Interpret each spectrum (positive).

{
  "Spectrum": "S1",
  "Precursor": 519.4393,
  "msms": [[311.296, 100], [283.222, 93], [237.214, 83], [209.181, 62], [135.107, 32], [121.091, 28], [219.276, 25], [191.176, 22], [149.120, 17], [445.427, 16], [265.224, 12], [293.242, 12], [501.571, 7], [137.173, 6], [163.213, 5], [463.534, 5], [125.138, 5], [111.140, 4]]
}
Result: Best ion formula, uncertain: C33H59O4+. Some main peaks are unassigned, so the spectrum may be mixed. tR 26.8 min.

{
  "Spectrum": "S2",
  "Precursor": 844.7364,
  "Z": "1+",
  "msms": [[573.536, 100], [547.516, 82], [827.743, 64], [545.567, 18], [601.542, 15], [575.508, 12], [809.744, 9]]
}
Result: Best ion formula, uncertain: C53H98NO6+. A better scan would help confirm this. tR 26.8 min.

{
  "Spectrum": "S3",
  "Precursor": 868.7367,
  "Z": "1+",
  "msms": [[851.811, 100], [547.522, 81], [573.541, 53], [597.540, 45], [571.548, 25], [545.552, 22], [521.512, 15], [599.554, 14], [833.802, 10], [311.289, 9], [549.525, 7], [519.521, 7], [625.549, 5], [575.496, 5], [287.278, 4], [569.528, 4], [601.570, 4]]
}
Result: Best ion formula, uncertain: C55H98NO6+. tR 26.8 min.

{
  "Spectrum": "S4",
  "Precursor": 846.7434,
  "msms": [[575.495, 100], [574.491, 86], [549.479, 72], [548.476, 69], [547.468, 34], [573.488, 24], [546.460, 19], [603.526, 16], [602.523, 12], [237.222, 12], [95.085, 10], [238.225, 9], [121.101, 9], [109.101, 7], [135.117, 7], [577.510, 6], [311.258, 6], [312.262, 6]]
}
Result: Best ion formula, uncertain: C53H98NO6+. The selected precursor is its M+2 isotope peak. tR 26.8 min.

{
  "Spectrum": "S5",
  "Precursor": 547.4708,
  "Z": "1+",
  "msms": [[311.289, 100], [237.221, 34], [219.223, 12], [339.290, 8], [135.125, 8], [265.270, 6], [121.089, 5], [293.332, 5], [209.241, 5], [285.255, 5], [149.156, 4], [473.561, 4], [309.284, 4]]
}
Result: Best ion formula, uncertain: C35H63O4+. A better scan would help confirm this. Some main peaks are unassigned, so the spectrum may be mixed. tR 26.8 min.

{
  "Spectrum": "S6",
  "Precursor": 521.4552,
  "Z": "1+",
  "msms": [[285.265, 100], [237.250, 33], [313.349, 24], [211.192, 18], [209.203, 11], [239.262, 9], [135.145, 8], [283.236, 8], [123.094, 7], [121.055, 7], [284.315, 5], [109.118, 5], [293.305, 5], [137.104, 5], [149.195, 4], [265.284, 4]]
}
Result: Best ion formula, uncertain: C33H61O4+. A better scan would help confirm this. tR 26.8 min.

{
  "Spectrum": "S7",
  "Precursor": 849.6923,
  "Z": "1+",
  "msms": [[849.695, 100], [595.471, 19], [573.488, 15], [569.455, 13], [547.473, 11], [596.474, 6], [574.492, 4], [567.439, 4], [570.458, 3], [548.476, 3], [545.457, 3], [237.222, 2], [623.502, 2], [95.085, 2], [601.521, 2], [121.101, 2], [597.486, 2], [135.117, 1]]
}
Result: Best ion formula, uncertain: C53H94NaO6+. tR 26.9 min.
Peak formulas, by exact mass: 95.085 C7H11+ | 121.101 C9H13+ | 135.117 C10H15+ | 237.222 C16H29O+ | 545.457 C35H61O4+ | 547.473 C35H63O4+ | 573.488 C37H65O4+ | 601.521 C39H69O4+ | 849.695 C53H94NaO6+ precursor

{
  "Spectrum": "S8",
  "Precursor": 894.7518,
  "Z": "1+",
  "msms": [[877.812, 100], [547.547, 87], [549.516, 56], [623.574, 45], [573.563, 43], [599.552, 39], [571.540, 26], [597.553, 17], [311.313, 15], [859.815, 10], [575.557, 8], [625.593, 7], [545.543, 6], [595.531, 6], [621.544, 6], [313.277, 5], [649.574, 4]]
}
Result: Best ion formula, uncertain: C57H100NO6+. tR 26.9 min.

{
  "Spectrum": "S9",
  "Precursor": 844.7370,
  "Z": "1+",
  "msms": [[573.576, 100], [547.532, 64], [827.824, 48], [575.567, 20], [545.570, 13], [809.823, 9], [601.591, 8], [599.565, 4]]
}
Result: Ion formula C53H98NO6+; adduct and structure open. A better scan would help confirm this. Some main peaks are unassigned, so the spectrum may be mixed. tR 26.9 min.

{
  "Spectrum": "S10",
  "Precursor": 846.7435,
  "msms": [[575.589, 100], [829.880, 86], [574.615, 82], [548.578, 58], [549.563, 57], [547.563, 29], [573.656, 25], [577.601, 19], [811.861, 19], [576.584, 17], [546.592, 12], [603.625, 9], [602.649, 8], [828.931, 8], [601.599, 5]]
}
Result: Best ion formula, uncertain: C53H98NO6+. The selected precursor is its M+2 isotope peak. tR 27.0 min.

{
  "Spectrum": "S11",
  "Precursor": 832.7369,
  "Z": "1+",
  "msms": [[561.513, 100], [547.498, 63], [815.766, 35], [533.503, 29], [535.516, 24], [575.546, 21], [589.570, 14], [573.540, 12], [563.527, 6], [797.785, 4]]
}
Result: Best ion formula, uncertain: C52H98NO6+. tR 27.0 min.
Peak formulas, by exact mass: 547.498 C35H65NO3+• | 561.513 C36H67NO3+•

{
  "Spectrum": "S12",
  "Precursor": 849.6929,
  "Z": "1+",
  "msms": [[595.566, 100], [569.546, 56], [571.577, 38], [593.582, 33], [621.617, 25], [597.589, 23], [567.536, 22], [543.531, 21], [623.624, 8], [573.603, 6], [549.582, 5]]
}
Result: C53H94NaO6+; most likely C53H94O6 as [M+Na]+. No structure assigned. Class: Glycerolipids. A better scan would help confirm this. tR 27.1 min.
Peak formulas, by exact mass: 567.536 C36H71O4+ | 571.577 C38H76NaO+ | 595.566 C38H75O4+ | 621.617 C41H81O3+

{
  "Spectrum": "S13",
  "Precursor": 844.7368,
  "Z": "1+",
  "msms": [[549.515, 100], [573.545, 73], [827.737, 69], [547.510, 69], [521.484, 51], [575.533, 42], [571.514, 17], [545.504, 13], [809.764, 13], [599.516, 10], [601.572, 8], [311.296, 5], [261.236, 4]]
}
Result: Best ion formula, uncertain: C53H98NO6+. tR 27.1 min.
Peak formulas, by exact mass: 547.510 C36H67O3+ | 573.545 C35H73O5+ | 827.737 C53H97NO5+•

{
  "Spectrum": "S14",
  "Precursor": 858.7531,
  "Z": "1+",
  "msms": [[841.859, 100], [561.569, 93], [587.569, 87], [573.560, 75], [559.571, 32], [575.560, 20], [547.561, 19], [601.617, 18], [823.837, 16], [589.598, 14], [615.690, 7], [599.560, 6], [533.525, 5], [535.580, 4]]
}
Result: Best ion formula, uncertain: C54H100NO6+. tR 27.1 min.

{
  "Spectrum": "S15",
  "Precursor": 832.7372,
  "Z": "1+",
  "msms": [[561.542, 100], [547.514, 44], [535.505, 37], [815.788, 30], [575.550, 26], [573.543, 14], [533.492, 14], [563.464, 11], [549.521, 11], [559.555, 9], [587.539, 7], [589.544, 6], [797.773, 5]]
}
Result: Best ion formula, uncertain: C52H98NO6+. tR 27.2 min.

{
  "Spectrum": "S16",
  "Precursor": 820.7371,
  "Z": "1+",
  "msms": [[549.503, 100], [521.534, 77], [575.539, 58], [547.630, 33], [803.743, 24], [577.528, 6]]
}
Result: Best ion formula, uncertain: C51H98NO6+. tR 27.2 min.

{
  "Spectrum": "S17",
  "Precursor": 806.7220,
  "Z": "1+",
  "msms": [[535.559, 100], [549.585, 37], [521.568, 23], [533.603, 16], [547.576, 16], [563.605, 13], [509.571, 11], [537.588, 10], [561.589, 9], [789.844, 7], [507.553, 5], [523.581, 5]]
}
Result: Best ion formula, uncertain: C50H96NO6+. A better scan would help confirm this. tR 27.2 min.

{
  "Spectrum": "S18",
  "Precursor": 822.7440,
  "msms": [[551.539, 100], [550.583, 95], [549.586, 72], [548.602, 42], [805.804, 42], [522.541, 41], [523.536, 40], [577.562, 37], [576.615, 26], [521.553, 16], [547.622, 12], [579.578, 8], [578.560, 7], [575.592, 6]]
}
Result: Best ion formula, uncertain: C51H98NO6+. The selected precursor is its M+2 isotope peak. tR 27.2 min.

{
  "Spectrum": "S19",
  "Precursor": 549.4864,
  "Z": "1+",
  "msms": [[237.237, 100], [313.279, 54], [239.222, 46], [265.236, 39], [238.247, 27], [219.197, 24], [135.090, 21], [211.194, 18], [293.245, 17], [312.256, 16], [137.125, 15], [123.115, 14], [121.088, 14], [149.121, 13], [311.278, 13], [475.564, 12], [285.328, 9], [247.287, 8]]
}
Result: Best ion formula, uncertain: C35H65O4+. A better scan would help confirm this. tR 27.2 min.

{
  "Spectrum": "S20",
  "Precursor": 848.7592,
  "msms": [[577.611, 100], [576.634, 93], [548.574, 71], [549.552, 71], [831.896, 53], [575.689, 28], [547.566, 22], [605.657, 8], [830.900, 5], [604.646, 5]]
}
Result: Ion formula C53H100NO6+; adduct and structure open. The selected precursor is its M+2 isotope peak. tR 27.2 min.

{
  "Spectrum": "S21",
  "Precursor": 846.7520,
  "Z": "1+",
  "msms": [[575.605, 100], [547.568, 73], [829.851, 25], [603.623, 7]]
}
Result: Ion formula C53H100NO6+; adduct and structure open. A better scan would help confirm this. tR 27.3 min.

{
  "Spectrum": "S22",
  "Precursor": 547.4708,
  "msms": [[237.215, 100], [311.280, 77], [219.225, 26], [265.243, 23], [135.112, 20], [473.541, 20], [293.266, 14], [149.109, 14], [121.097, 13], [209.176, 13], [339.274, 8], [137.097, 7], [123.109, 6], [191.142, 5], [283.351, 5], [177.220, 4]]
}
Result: Best ion formula, uncertain: C35H63O4+. Some main peaks are unassigned, so the spectrum may be mixed. tR 27.3 min.

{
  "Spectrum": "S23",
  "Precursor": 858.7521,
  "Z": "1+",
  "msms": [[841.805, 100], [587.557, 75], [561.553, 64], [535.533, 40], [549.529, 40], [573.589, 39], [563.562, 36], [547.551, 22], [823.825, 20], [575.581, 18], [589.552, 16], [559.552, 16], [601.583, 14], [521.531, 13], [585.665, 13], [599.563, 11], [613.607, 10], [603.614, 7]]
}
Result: Best ion formula, uncertain: C54H100NO6+. tR 27.3 min.

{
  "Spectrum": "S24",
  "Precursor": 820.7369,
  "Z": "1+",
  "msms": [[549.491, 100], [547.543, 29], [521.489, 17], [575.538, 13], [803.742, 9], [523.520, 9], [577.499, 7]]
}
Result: Best ion formula, uncertain: C51H98NO6+. tR 27.3 min.

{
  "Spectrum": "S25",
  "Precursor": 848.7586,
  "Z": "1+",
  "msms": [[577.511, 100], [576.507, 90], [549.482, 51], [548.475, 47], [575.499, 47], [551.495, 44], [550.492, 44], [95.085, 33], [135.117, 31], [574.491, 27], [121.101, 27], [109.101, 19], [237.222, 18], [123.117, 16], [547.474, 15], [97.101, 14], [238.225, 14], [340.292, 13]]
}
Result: Best ion formula, uncertain: C53H100NO6+. The selected precursor is its M+2 isotope peak. tR 27.4 min.

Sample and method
Source: Homo sapiens
MS platform: LTQ Orbitrap Velos
Study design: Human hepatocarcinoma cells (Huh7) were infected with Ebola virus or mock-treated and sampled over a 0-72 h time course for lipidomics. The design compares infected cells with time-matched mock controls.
Sample: material: hepatocarcinoma cell line cells; method: lipidomics LC-MS/MS positive mode, LTQ Orbitrap Velos; extract: chloroform/methanol lipid phase (MPLEx); treatment: mock infection (no virus); time: 72 h
Project: Hepatocarcinoma cell line Lipidome response to Ebola (GNPS)
Repository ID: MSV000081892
